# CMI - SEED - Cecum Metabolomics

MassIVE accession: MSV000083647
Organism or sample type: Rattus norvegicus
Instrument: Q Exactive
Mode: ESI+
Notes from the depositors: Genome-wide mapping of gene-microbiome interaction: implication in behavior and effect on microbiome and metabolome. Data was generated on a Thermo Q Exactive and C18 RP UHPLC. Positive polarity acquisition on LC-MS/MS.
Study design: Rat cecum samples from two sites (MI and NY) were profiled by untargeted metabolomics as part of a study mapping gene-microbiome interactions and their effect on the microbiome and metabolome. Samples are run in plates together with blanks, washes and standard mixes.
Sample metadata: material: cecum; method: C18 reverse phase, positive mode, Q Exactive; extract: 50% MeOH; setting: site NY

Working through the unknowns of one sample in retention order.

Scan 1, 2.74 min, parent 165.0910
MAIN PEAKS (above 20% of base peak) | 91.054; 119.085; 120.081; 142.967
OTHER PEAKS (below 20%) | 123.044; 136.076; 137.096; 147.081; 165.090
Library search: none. No confident formula. Mass differences fit CO to 137.096, CH2O2 to 119.085. Low-mass fragments fit 137.096 C9H13O+, 136.076 C8H10NO+, 123.044 C7H7O2+, 120.081 C8H10N+, 119.085 C9H11+, 91.054 C7H7+.

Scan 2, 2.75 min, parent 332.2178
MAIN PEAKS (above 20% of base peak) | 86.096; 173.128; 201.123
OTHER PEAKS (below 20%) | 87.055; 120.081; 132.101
Tentatively Ser-Ile-Leu, CCC(C)C(NC(=O)C(N)CO)C(=O)NC(CC(C)C)C(=O)O or a related isomer (C15H29N3O5, [M+H]+). Likely class: Carboxylic acids and derivatives. Estimated probability 0.51.
Possible structures for C15H29N3O5 [M+H]+ (probability): Ser-Ile-Ile, CCC(C)C(NC(=O)C(NC(=O)C(N)CO)C(C)CC)C(=O)O, p=0.16; Ser-Ile-Leu, CCC(C)C(NC(=O)C(N)CO)C(=O)NC(CC(C)C)C(=O)O, p=0.10; Ser-Leu-Leu, CC(C)CC(NC(=O)C(CC(C)C)NC(=O)C(N)CO)C(=O)O, p=0.04; Ser-Leu-Ile, CCC(C)C(NC(=O)C(CC(C)C)NC(=O)C(N)CO)C(=O)O, p=0.04; none of these, p=0.66
Peaks: 201.123 C9H17N2O3+; 173.128 C8H17N2O2+; 132.101 C6H14NO2+; 120.081 C8H10N+; 87.055 C3H7N2O+; 86.096 C5H12N+

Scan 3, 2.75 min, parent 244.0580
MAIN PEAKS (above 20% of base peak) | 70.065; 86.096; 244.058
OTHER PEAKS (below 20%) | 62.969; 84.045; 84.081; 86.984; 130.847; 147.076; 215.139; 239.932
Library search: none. Tentative formulas, best first: C6H15NO7P+, score 0.34; C8H15KNO5+, score 0.12. Low-mass fragments fit 147.076 C5H11N2O3+, 86.096 C5H12N+, 84.081 C5H10N+, 84.045 C4H6NO+, 70.065 C4H8N+.

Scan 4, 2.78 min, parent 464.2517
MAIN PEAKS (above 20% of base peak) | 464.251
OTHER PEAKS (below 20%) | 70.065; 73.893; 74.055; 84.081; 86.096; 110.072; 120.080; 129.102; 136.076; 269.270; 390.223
Likely formula C25H35N3O4 ([M+Na]+, ion C25H35N3NaO4+). Likely class: Phenols. This ion alone may not settle the call. Estimated probability 0.88.
Peaks: 464.251 C25H35N3NaO4+ (precursor); 136.076 C8H10NO+; 129.102 C6H13N2O+; 120.080 C8H10N+; 110.072 C5H8N3+; 86.096 C5H12N+; 84.081 C5H10N+; 70.065 C4H8N+

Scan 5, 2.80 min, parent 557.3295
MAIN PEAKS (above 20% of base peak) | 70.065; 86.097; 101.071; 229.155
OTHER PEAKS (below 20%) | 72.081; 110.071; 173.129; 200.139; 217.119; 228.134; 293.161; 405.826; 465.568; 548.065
Likely formula C25H44N6O8 ([M+H]+, ion C25H45N6O8+). Likely class: Polypeptides. A better scan would help confirm this. Estimated probability 0.84.
Peaks: 293.161 C14H21N4O3+; 229.155 C11H21N2O3+; 228.134 C10H18N3O3+; 200.139 C9H18N3O2+; 173.129 C8H17N2O2+; 110.071 C5H8N3+; 101.071 C4H9N2O+; 86.097 C5H12N+; 72.081 C4H10N+; 70.065 C4H8N+

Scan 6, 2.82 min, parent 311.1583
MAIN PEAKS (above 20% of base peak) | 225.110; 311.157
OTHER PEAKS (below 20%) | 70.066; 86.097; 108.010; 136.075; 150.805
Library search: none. No confident formula. Low-mass fragments fit 86.097 C5H12N+, 70.066 C4H8N+.

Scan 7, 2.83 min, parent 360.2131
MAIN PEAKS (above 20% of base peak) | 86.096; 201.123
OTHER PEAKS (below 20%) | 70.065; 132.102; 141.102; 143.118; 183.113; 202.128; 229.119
Tentatively Asp-Leu-Ile, CCC(C)C(NC(=O)C(CC(C)C)NC(=O)C(N)CC(=O)O)C(=O)O or a related isomer (C16H29N3O6, [M+H]+). Likely class: Polypeptides. Estimated probability 0.51.
Possible structures for C16H29N3O6 [M+H]+ (probability): Asp-Ile-Ile, CCC(C)C(NC(=O)C(NC(=O)C(N)CC(=O)O)C(C)CC)C(=O)O, p=0.11; Asp-Leu-Ile, CCC(C)C(NC(=O)C(CC(C)C)NC(=O)C(N)CC(=O)O)C(=O)O, p=0.08; Asp-Leu-Leu, CC(C)CC(NC(=O)C(CC(C)C)NC(=O)C(N)CC(=O)O)C(=O)O, p=0.07; Asp-Ile-Leu, CCC(C)C(NC(=O)C(N)CC(=O)O)C(=O)NC(CC(C)C)C(=O)O, p=0.07; none of these, p=0.67
Peaks: 229.119 C10H17N2O4+; 201.123 C9H17N2O3+; 183.113 C9H15N2O2+; 143.118 C7H15N2O+; 141.102 C7H13N2O+; 132.102 C6H14NO2+; 86.096 C5H12N+; 70.065 C4H8N+

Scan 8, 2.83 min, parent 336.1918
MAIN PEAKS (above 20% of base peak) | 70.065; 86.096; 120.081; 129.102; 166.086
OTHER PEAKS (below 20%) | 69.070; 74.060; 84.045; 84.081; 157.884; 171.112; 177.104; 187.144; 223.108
Tentatively Ile-Gly-Phe, CCC(C)C(N)C(=O)NCC(=O)NC(Cc1ccccc1)C(=O)O or a related isomer (C17H25N3O4, [M+H]+). Likely class: Polypeptides. Estimated probability 0.58.
Possible structures for C17H25N3O4 [M+H]+ (probability): Ile-Gly-Phe, CCC(C)C(N)C(=O)NCC(=O)NC(Cc1ccccc1)C(=O)O, p=0.58; Leu-Gly-Phe, CC(C)CC(N)C(=O)NCC(=O)NC(Cc1ccccc1)C(=O)O, p=0.15; none of these, p=0.27
Peaks: 223.108 C11H15N2O3+; 187.144 C9H19N2O2+; 171.112 C8H15N2O2+; 166.086 C9H12NO2+; 129.102 C6H13N2O+; 120.081 C8H10N+; 86.096 C5H12N+; 84.081 C5H10N+; 84.045 C4H6NO+; 74.060 C3H8NO+; 70.065 C4H8N+; 69.070 C5H9+
